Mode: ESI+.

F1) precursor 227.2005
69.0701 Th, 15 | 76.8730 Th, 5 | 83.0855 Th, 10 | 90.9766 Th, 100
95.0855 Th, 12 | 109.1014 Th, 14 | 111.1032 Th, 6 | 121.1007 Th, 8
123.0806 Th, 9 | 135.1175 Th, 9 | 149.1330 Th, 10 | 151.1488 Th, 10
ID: Likely formula C14H26O2 ([M+H]+, ion C14H27O2+). Much of the strong signal is not assigned to this ion. Retention time: 5.5 min.

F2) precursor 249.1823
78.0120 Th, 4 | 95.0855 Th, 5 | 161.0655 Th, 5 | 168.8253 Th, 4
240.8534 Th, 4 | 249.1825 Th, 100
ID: Composition C14H26NaO2+; not identified further. This ion alone may not settle the call. Retention time: 5.5 min.

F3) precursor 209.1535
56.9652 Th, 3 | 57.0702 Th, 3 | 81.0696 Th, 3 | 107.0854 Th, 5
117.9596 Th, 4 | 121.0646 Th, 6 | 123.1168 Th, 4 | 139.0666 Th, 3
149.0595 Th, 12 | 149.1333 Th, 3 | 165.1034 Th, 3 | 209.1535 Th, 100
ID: Best ion formula, uncertain: C13H21O2+. Retention time: 5.6 min.

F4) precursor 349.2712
58.9890 Th, 4 | 181.0564 Th, 6 | 293.2094 Th, 12 <C16H30NaO3+ (loss of C4H8)> | 349.2712 Th, 100 <C20H38NaO3+ precursor>
ID: Best ion formula, uncertain: C20H38NaO3+. This ion alone may not settle the call. Estimated probability 0.53. Retention time: 5.6 min.

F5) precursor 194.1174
58.0656 Th, 14 <C3H8N+> | 81.0699 Th, 2 | 84.9597 Th, 3 | 95.0488 Th, 2
107.0494 Th, 3 <C7H7O+ (loss of C4H9NO)> | 135.0439 Th, 61 <C8H7O2+ (loss of C3H9N)> | 135.1174 Th, 2 | 136.0472 Th, 4
137.0963 Th, 2 | 167.0704 Th, 2 | 189.0434 Th, 2 | 194.1173 Th, 100 <C11H16NO2+ precursor>
ID: Tentatively (4-carboxyphenyl)methyl-trimethylazanium, C[N+](C)(C)Cc1ccc(C(=O)O)cc1 (C11H16NO2, [M]+). Estimated probability 0.56. Retention time: 5.7 min.
Chance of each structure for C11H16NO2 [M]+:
- (4-carboxyphenyl)methyl-trimethylazanium, C[N+](C)(C)Cc1ccc(C(=O)O)cc1 56%
- (3-carboxyphenyl)methyl-trimethylazanium, C[N+](C)(C)Cc1cccc(C(=O)O)c1 6%
- not listed 38%

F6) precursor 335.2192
71.9549 Th, 5 | 99.0068 Th, 5 <C4H3O3+> | 335.2180 Th, 100 <C18H32NaO4+ precursor>
ID: Likely formula C18H32O4 ([M+Na]+, ion C18H32NaO4+). This scan alone may not settle the call. Estimated probability 0.71. Retention time: 5.7 min.

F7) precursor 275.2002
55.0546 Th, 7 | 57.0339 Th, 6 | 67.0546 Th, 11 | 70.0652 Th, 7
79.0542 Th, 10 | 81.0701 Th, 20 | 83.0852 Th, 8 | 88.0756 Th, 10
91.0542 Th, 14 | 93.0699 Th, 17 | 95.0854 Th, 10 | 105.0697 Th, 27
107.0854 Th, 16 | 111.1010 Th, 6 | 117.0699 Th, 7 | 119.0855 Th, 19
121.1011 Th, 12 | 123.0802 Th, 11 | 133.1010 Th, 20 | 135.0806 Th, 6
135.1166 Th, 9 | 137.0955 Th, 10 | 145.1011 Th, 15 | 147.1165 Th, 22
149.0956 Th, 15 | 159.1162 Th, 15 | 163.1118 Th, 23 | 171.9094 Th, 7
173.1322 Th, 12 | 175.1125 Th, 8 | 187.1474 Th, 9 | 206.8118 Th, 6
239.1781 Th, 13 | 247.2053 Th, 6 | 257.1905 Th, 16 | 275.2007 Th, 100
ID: Losses from the precursor: H2O to 257.1905, CO to 247.2053, 2 H2O to 239.1781. Low-mass fragments fit 173.1322 C13H17+, 163.1118 C11H15O+, 147.1165 C11H15+, 145.1011 C11H13+, 135.1166 C10H15+, 135.0806 C9H11O+, 133.1010 C10H13+, 123.0802 C8H11O+, 121.1011 C9H13+, 119.0855 C9H11+, 117.0699 C9H9+, 107.0854 C8H11+, 105.0697 C8H9+, 95.0854 C7H11+, 93.0699 C7H9+, 91.0542 C7H7+, 83.0852 C6H11+, 81.0701 C6H9+, 79.0542 C6H7+, 70.0652 C4H8N+, 67.0546 C5H7+, 57.0339 C3H5O+, 55.0546 C4H7+. Commonly read as 91.0542 (benzyl or tropylium), 70.0652 (proline immonium), though other structures fit. No confident formula. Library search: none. Retention time: 5.7 min.

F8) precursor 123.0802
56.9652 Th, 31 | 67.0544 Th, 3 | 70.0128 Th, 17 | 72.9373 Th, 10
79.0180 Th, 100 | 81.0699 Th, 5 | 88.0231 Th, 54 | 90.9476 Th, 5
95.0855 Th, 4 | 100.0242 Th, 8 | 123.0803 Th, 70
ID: Likely formula C8H10O ([M+H]+, ion C8H11O+). Retention time: 5.7 min.

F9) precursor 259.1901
57.0703 Th, 100 <C4H9+> | 58.0655 Th, 55 | 62.0606 Th, 82 | 69.0700 Th, 37 <C5H9+>
71.0856 Th, 53 <C5H11+> | 81.0703 Th, 36 <C6H9+> | 240.2688 Th, 52
ID: Likely formula C14H26O4 ([M+H]+, ion C14H27O4+). This scan alone may not settle the call. Estimated probability 0.73. Retention time: 5.8 min.
Chance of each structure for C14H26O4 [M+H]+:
- Valproate pivoxil, CCCC(CCC)C(=O)OCOC(=O)C(C)(C)C 28%
- not listed 72%

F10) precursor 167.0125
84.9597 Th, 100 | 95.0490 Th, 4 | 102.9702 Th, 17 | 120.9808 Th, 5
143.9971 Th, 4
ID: Reads as inorganic or metal-containing ion. Estimated probability 0.80. Retention time: 5.8 min.

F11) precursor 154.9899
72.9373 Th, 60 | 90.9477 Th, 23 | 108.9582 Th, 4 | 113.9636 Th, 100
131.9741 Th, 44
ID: Reads as inorganic or metal-containing ion. Estimated probability 0.80. Retention time: 5.8 min.

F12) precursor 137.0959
55.0185 Th, 5 <C3H3O+ (loss of C6H10)> | 55.9348 Th, 30 | 59.0409 Th, 4 | 59.0789 Th, 5
67.0546 Th, 19 <C5H7+ (loss of C4H6O)> | 81.0700 Th, 27 <C6H9+ (loss of C3H4O)> | 88.9684 Th, 9 | 95.0490 Th, 7 <C6H7O+ (loss of C3H6)>
95.0856 Th, 33 <C7H11+ (loss of C2H2O)> | 109.0648 Th, 15 <C7H9O+ (loss of C2H4)> | 109.1009 Th, 18 <C8H13+ (loss of CO)> | 122.0724 Th, 7 <C8H10O+•>
128.9507 Th, 38 | 137.0959 Th, 100 <C9H13O+ precursor>
ID: Composition C9H13O+; not identified further. Estimated probability 1.00. Retention time: 5.9 min.

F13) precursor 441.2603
55.0546 Th, 4 | 57.0340 Th, 9 <C3H5O+> | 57.0703 Th, 12 <C4H9+> | 62.0603 Th, 5
69.0701 Th, 11 <C5H9+> | 71.0857 Th, 5 <C5H11+> | 81.0702 Th, 4 <C6H9+> | 83.0858 Th, 8 <C6H11+>
98.9843 Th, 43 <H4O4P+> | 123.0415 Th, 16 | 137.0574 Th, 6 | 155.0102 Th, 100 <C3H8O5P+>
173.0209 Th, 12 <C3H10O6P+> | 229.0464 Th, 17 <C6H14O7P+> | 237.1112 Th, 8 <C13H17O4+> | 299.1539 Th, 5
299.2585 Th, 12 <C18H35O3+> | 334.0088 Th, 5
ID: Tentatively the lipid LPG O-14:1 (C20H41O8P, [M+H]+). Estimated probability 0.62. Retention time: 5.9 min.

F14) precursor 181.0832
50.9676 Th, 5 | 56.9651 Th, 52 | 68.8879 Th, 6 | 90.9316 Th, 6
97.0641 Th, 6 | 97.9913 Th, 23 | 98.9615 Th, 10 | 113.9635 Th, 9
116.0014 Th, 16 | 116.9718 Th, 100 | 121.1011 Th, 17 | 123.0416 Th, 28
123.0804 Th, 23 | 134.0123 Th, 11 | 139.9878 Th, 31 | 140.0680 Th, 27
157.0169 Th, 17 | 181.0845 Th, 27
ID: No confident formula. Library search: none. Retention time: 6.0 min.

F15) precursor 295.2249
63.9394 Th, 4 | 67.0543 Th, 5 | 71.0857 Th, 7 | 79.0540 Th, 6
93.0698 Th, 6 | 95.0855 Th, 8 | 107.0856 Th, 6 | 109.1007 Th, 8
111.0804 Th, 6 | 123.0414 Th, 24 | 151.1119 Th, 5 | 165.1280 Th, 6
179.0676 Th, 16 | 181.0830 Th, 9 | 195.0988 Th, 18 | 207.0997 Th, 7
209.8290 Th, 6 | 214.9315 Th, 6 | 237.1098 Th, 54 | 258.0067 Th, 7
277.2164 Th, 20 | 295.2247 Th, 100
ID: Low-mass fragments fit 151.1119 C10H15O+, 111.0804 C7H11O+, 109.1007 C8H13+, 107.0856 C8H11+, 95.0855 C7H11+, 93.0698 C7H9+, 79.0540 C6H7+, 71.0857 C5H11+, 67.0543 C5H7+. No confident formula. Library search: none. Retention time: 6.0 min.

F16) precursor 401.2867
115.0365 Th, 31 <C3H8NaO3+> | 123.0416 Th, 7 | 190.1770 Th, 5 | 204.1189 Th, 5
229.7376 Th, 4 | 401.2877 Th, 100 <C20H42NaO6+ precursor>
ID: Likely formula C20H42O6 ([M+Na]+, ion C20H42NaO6+). This scan alone may not settle the call. Estimated probability 0.80. Retention time: 6.0 min.

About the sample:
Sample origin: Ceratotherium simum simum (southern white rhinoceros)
Instrument: Q Exactive
Preparation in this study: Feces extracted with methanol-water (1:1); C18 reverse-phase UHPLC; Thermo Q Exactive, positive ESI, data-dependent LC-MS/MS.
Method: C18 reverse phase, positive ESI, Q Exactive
Health: healthy
Latitude and longitude as deposited: 32.88 N, 117.23 W
Extract: methanol-water (1:1)
Material: feces
Sex: female
Setting: zoo
Dataset: SD Zoo - Rhino fecal samples 2019
